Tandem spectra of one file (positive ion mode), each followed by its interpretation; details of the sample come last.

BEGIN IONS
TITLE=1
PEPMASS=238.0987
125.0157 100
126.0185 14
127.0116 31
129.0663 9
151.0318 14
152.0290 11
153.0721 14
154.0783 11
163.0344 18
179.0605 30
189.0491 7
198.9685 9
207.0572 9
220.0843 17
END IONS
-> Ion formula C13H17ClNO+; adduct and structure open. Class: Benzene and substituted derivatives. A better scan would help confirm this. It comes off at 2.7 min.

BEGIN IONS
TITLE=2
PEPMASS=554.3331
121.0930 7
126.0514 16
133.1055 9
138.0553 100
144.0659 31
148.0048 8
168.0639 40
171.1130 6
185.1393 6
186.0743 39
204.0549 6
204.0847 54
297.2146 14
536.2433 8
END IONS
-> C29H48NO9+; most likely C29H47NO9 as [M+H]+. No structure assigned. It comes off at 3.6 min.

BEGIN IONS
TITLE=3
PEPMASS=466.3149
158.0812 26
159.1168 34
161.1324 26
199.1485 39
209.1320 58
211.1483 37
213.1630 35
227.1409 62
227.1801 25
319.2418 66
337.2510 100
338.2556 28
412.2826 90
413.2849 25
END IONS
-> Ion formula C26H44NO6+; adduct and structure open. Class: Steroids and steroid derivatives. A better scan would help confirm this. It comes off at 4.1 min.

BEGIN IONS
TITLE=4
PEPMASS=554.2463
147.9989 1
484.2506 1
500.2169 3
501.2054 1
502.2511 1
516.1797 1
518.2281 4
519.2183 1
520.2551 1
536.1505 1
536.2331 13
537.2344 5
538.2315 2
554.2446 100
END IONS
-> Tentative composition C29H36N3O8+. A better scan would help confirm this. It comes off at 4.3 min.

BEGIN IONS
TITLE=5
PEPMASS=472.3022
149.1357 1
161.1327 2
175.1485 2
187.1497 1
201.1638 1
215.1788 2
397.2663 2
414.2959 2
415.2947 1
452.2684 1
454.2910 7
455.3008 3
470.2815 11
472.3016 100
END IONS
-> Tentative composition C26H43NNaO5+. It comes off at 5.1 min.
Ranked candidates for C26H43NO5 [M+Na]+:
- glycodeoxycholic acid, CC(CCC(=O)NCC(=O)O)C1CCC2C3CCC4CC(O)CCC4(C)C3CC(O)C12C: 23%
- Glycohyodeoxycholic acid, CC(CCC(=O)NCC(=O)O)C1CCC2C3CC(O)C4CC(O)CCC4(C)C3CCC12C: 5%
- none of these: 72%

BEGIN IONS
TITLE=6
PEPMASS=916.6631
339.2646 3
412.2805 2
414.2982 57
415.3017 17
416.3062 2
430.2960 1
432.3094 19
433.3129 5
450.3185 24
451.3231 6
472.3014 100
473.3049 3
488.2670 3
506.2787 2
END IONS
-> Tentative composition C52H90N3O10+. This ion alone may not settle the call. It comes off at 5.1 min.

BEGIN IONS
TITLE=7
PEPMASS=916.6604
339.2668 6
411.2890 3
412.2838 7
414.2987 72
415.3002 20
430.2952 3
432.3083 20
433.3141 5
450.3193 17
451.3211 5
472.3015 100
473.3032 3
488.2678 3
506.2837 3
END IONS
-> Tentative composition C52H90N3O10+. This ion alone may not settle the call. It comes off at 5.2 min.

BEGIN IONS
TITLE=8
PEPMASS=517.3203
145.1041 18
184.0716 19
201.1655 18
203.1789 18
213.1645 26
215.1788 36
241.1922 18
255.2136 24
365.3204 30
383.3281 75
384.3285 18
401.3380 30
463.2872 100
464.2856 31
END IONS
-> C27H49O7S+; most likely C27H48O7S as [M+H]+. No structure assigned. A better scan would help confirm this. It comes off at 5.4 min.

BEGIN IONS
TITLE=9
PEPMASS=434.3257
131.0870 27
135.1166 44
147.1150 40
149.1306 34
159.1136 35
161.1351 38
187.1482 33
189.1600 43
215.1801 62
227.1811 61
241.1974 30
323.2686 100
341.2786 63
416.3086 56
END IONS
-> Ion formula C26H44NO4+; adduct and structure open. This ion alone may not settle the call. Much of the strong signal is not assigned to this ion. It comes off at 5.8 min.

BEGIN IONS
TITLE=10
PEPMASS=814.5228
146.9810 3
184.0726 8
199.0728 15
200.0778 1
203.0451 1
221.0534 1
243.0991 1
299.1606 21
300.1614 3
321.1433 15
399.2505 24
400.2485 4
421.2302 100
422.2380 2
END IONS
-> Tentative composition C36H82NO14P2+. This ion alone may not settle the call. It comes off at 6.3 min.

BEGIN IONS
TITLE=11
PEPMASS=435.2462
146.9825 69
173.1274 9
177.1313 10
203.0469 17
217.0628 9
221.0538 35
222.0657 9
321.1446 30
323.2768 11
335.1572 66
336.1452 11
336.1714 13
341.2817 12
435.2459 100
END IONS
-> C19H41NaO7P+; most likely C19H41O7P as [M+Na]+. No structure assigned. Class: Organic phosphoric acids and derivatives. It comes off at 6.5 min.
Ranked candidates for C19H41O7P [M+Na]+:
- CCCCOCCCOP(=O)(OCCOCCCC)OCCOCCCC (in silico): 10%
- CCCCCOCCOP(=O)(OCCOCCCC)OCCOCCCC (in silico): 9%
- none of these: 81%

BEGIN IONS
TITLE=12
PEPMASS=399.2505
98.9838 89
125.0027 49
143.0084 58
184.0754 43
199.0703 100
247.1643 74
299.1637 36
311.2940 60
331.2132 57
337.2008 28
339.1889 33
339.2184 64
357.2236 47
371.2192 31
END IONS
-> Mass differences fit C2H4 to 371.2192. It comes off at 6.8 min.

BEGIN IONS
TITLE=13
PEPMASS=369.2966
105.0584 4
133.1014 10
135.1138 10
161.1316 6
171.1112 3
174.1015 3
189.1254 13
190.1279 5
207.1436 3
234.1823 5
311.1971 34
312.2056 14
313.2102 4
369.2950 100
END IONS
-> Low-mass fragments fit 133.1014 C10H13+. It comes off at 7.2 min.

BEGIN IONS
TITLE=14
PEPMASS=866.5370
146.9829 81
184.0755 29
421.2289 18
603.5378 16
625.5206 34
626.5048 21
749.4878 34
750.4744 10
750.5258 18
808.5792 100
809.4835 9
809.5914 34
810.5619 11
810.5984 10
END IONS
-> Tentative composition C41H82NNaO14P+. This ion alone may not settle the call. It comes off at 8.0 min.

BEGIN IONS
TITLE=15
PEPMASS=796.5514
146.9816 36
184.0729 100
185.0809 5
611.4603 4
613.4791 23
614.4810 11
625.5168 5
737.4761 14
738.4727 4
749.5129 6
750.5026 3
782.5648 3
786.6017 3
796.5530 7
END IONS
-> Tentative composition C42H80NNaO9P+. It comes off at 8.0 min.

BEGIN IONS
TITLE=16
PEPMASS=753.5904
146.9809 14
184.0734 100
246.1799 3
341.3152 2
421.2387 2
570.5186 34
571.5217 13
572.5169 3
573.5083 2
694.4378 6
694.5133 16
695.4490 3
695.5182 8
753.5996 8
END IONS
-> Tentative composition C41H83N2NaO6P+. Class: Sphingolipids. It comes off at 8.2 min.

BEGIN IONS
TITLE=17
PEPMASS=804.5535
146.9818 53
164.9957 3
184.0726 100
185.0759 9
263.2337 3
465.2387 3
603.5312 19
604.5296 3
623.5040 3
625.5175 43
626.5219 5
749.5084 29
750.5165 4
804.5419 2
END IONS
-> Tentative composition C46H79NO8P+. A better scan would help confirm this. It comes off at 8.6 min.

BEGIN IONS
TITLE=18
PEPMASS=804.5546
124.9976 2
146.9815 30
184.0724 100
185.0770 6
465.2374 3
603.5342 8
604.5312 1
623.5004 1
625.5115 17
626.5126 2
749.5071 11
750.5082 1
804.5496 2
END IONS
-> Probably PC 38:7, C46H78NO8P, as [M+H]+. It comes off at 8.7 min.

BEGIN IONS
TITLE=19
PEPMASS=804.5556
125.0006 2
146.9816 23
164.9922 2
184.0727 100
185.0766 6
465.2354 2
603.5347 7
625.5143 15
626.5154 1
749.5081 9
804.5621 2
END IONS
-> Probably PC 38:7, C46H78NO8P, as [M+H]+. It comes off at 8.7 min.

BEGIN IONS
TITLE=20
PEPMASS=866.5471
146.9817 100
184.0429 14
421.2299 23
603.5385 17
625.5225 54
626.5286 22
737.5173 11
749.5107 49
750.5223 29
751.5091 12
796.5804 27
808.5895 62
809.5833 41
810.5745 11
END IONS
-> Tentative composition C45H82NNaO11P+. This ion alone may not settle the call. It comes off at 8.8 min.

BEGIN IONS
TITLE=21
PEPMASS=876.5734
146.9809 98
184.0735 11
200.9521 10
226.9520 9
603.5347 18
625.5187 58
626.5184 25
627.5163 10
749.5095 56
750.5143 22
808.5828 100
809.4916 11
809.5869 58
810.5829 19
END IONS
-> Tentative composition C47H84NNaO10P+. This ion alone may not settle the call. It comes off at 8.9 min.

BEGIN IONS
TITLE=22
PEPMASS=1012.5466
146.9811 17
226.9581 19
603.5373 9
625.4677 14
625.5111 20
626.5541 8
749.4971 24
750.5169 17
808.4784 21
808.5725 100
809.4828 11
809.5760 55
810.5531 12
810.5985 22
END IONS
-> Tentative composition C53H84NNaO14P+. It comes off at 8.9 min.
Ranked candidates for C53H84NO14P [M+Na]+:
- Ridaforolimus, COC1CC2CCC(C)C(O)(O2)C(=O)C(=O)N2CCCCC2C(=O)OC(C(C)CC2CCC(OP(C)(C)=O)C(OC)C2)CC(=O)C(C)C=C(C)C(O)C(OC)C(=O)C(C)CC(C)C=CC=CC=C1C: 47%
- none of these: 53%

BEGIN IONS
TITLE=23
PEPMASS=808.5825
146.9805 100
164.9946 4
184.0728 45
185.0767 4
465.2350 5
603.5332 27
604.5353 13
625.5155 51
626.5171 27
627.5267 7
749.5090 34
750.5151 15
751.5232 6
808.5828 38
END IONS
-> Ion formula C44H84NNaO8P+; adduct and structure open. Class: Glycerophospholipids. It comes off at 9.1 min.

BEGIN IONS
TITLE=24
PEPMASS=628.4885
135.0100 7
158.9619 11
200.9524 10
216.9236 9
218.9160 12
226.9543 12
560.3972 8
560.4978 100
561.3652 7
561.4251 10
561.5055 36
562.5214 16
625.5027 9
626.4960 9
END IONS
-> Tentative composition C37H67NNaO5+. This ion alone may not settle the call. It comes off at 9.5 min.

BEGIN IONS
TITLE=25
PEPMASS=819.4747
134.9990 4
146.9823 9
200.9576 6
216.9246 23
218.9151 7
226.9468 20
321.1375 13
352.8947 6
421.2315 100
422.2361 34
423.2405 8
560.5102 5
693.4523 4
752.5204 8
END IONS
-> Tentative composition C36H78NaO14P2+. It comes off at 9.5 min.

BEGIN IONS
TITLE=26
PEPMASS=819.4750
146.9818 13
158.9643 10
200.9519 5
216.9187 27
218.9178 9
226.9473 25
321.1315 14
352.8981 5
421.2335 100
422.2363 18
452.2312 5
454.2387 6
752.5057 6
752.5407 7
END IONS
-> Tentative composition C36H78NaO14P2+. A better scan would help confirm this. It comes off at 9.6 min.

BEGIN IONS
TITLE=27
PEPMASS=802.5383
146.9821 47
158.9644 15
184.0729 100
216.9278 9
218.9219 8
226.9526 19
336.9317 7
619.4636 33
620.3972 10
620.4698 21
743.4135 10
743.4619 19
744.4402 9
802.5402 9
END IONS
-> Tentative composition C46H77NO8P+. It comes off at 9.6 min.

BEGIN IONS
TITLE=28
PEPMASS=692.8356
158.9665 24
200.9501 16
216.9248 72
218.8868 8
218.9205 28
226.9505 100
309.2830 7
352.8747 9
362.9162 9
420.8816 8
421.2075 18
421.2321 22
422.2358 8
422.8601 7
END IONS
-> Likely inorganic or metal-containing ion. It comes off at 9.7 min.

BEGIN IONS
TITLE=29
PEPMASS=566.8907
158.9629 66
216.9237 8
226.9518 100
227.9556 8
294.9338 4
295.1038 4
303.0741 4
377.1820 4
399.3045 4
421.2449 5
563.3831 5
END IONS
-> Likely inorganic or metal-containing ion. It comes off at 9.8 min.

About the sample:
Source given for the study: animalia
Instrument: maXis
Preparation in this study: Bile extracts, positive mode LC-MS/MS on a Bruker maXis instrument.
Material: bile
Method: positive mode LC-MS/MS, maXis
Data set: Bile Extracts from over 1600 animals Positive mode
